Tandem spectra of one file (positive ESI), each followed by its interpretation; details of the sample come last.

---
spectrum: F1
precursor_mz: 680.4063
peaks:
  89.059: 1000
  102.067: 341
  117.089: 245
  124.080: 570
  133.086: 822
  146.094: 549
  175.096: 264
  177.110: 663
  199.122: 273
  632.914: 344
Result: Small ions: 89.059 C4H9O2+. Formula: undetermined. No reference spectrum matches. RT 4.8 min.

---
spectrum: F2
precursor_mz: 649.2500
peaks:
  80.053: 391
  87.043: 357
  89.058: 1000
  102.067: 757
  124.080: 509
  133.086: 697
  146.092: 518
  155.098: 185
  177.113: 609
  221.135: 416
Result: Best ion formula, uncertain: C36H38N2NaO8+. This spectrum alone may not be enough to confirm it. (p = 0.62). RT 4.9 min.
Possible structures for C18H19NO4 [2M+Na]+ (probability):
- 30% Coumarin 314, CCOC(=O)c1cc2cc3c4c(c2oc1=O)CCCN4CCC3
- 70% something else

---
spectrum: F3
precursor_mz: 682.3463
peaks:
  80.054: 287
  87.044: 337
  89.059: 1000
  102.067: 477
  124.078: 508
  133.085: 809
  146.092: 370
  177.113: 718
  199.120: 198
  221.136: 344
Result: Small ions: 89.059 C4H9O2+, 87.044 C4H7O2+. Formula: undetermined. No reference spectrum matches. RT 4.9 min.

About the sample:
Organism: Homo sapiens
Instrument: maXis impact HD
Material: stool (fecal swab)
Extract: 90% ethanol-water
Method: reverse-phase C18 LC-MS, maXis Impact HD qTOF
Study: American Gut Phase 1 - Metabolomics
Keywords: human, stool, fecal, metabolome
